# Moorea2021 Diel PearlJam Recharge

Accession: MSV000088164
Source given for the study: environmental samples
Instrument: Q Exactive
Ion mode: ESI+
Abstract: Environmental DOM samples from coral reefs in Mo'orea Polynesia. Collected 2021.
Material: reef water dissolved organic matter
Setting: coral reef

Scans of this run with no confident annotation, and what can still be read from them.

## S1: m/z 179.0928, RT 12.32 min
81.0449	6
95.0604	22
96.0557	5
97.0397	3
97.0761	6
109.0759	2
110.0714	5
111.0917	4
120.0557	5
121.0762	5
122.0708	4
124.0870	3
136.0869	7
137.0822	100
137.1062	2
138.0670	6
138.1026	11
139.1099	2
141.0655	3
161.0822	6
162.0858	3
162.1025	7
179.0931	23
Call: Ion C8H11N4O+, likely [M+H]+ of C8H10N4O; structure open. Estimated probability 0.78.
Peak formulas, by exact mass: 81.0449 C4H5N2+ loss of C4H6N2O; 95.0604 C5H7N2+ loss of C3H4N2O; 96.0557 C4H6N3+ loss of C4H5NO; 97.0761 C5H9N2+ loss of C3H2N2O; 110.0714 C5H8N3+ loss of C3H3NO; 111.0917 C6H11N2+ loss of C2N2O; 120.0557 C6H6N3+ loss of C2H5NO; 121.0762 C7H9N2+ loss of CH2N2O; 136.0869 C7H10N3+ loss of HNCO; 137.0822 C6H9N4+ loss of C2H2O; 138.0670 C6H8N3O+ loss of C2H3N; 161.0822 C8H9N4+ loss of H2O; 179.0931 C8H11N4O+ precursor
Structure candidates for C8H10N4O [M+H]+, most likely first: CC(=O)Nc1c(C#N)c(C)nn1C (in silico) 0.11; not listed 0.89

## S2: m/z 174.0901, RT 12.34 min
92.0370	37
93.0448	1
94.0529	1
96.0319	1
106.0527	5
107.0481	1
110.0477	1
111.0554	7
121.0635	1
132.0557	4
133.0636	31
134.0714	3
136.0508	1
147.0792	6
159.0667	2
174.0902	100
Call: Precursor loses HCN to 147.0792. Low-mass fragments fit 134.0714 C7H8N3+, 132.0557 C7H6N3+.

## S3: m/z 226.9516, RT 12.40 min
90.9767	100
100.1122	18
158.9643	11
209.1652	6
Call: Reads as inorganic or metal-containing ion. Estimated probability 0.80.

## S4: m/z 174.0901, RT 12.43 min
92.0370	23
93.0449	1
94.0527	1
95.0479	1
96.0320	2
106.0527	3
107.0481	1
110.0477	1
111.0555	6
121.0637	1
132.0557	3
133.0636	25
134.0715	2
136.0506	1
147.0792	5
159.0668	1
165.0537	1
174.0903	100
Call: Precursor loses HCN to 147.0792. Low-mass fragments fit 134.0715 C7H8N3+, 132.0557 C7H6N3+.

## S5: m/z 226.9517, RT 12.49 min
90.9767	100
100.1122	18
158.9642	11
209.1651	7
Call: Reads as inorganic or metal-containing ion. Estimated probability 0.80.

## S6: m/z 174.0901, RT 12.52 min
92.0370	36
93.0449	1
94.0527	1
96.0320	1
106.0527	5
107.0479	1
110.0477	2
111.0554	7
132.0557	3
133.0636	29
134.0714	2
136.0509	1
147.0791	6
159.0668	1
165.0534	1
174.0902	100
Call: Precursor loses HCN to 147.0791. Low-mass fragments fit 134.0714 C7H8N3+, 132.0557 C7H6N3+.

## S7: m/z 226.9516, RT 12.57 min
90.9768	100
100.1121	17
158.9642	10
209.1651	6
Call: Reads as inorganic or metal-containing ion. Estimated probability 0.80.

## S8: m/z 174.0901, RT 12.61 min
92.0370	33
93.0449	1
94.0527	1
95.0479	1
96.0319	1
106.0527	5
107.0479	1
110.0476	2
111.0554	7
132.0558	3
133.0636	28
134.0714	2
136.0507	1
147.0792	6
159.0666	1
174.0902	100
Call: Precursor loses HCN to 147.0792. Low-mass fragments fit 134.0714 C7H8N3+, 132.0558 C7H6N3+.

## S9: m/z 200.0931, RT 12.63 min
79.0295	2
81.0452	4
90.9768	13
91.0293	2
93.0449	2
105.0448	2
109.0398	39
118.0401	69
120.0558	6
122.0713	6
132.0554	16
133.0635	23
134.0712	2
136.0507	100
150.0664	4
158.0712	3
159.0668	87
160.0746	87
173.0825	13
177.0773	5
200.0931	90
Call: The ion is C10H10N5+. Estimated probability 0.93.
Peak formulas, by exact mass: 118.0401 C6H4N3+ loss of C4H6N2; 120.0558 C6H6N3+ loss of C4H4N2; 122.0713 C6H8N3+ loss of C4H2N2; 132.0554 C7H6N3+ loss of C3H4N2; 133.0635 C7H7N3+•; 159.0668 C8H7N4+ loss of C2H3N; 160.0746 C8H8N4+•; 173.0825 C9H9N4+ loss of HCN; 200.0931 C10H10N5+ precursor

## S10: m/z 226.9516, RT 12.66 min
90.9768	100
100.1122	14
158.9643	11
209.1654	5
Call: Reads as inorganic or metal-containing ion. Estimated probability 0.80.

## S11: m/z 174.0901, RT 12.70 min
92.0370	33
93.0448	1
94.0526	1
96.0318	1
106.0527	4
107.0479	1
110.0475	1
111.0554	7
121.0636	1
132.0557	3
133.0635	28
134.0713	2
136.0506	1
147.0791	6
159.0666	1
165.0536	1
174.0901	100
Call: Precursor loses HCN to 147.0791. Low-mass fragments fit 134.0713 C7H8N3+, 132.0557 C7H6N3+.

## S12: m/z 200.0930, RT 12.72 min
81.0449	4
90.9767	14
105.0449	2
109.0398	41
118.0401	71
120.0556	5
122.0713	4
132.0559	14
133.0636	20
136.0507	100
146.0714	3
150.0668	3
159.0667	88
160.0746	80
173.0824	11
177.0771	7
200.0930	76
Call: The ion is C10H10N5+. Estimated probability 0.93.
Peak formulas, by exact mass: 118.0401 C6H4N3+ loss of C4H6N2; 120.0556 C6H6N3+ loss of C4H4N2; 132.0559 C7H6N3+ loss of C3H4N2; 133.0636 C7H7N3+•; 159.0667 C8H7N4+ loss of C2H3N; 160.0746 C8H8N4+•; 173.0824 C9H9N4+ loss of HCN; 200.0930 C10H10N5+ precursor

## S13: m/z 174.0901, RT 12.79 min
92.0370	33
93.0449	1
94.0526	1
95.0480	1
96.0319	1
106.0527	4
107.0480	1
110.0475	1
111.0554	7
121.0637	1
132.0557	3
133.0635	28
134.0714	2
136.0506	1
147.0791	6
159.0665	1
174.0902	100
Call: Precursor loses HCN to 147.0791. Low-mass fragments fit 134.0714 C7H8N3+, 132.0557 C7H6N3+.

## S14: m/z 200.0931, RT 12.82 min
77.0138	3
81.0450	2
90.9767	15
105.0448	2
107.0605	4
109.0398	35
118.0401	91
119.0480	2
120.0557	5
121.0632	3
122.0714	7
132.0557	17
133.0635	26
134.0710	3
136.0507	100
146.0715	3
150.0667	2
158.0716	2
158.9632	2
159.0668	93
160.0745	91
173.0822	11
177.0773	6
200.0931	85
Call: The ion is C10H10N5+. Estimated probability 0.93.
Peak formulas, by exact mass: 118.0401 C6H4N3+ loss of C4H6N2; 120.0557 C6H6N3+ loss of C4H4N2; 122.0714 C6H8N3+ loss of C4H2N2; 132.0557 C7H6N3+ loss of C3H4N2; 133.0635 C7H7N3+•; 159.0668 C8H7N4+ loss of C2H3N; 160.0745 C8H8N4+•; 173.0822 C9H9N4+ loss of HCN; 200.0931 C10H10N5+ precursor

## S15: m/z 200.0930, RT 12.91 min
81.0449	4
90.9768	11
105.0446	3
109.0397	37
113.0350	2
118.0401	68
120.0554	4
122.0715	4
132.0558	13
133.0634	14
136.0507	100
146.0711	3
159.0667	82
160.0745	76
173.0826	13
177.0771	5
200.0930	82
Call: The ion is C10H10N5+. Estimated probability 0.93.
Peak formulas, by exact mass: 118.0401 C6H4N3+ loss of C4H6N2; 120.0554 C6H6N3+ loss of C4H4N2; 122.0715 C6H8N3+ loss of C4H2N2; 132.0558 C7H6N3+ loss of C3H4N2; 133.0634 C7H7N3+•; 159.0667 C8H7N4+ loss of C2H3N; 160.0745 C8H8N4+•; 173.0826 C9H9N4+ loss of HCN; 200.0930 C10H10N5+ precursor

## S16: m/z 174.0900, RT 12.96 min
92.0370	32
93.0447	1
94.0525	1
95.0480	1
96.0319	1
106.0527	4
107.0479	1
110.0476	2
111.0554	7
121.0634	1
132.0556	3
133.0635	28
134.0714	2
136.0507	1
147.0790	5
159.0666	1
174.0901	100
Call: Precursor loses HCN to 147.0790. Low-mass fragments fit 134.0714 C7H8N3+, 132.0556 C7H6N3+.

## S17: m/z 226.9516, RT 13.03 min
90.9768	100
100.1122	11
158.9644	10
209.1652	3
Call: Reads as inorganic or metal-containing ion. Estimated probability 0.80.

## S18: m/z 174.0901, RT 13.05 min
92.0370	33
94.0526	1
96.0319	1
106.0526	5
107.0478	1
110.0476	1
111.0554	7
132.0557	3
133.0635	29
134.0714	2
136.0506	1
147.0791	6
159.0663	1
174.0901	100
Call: Precursor loses HCN to 147.0791. Low-mass fragments fit 134.0714 C7H8N3+, 132.0557 C7H6N3+.

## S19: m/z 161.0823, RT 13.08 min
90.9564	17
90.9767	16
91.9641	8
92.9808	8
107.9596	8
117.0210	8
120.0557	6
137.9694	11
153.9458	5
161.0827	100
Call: Tentative composition C8H9N4+.
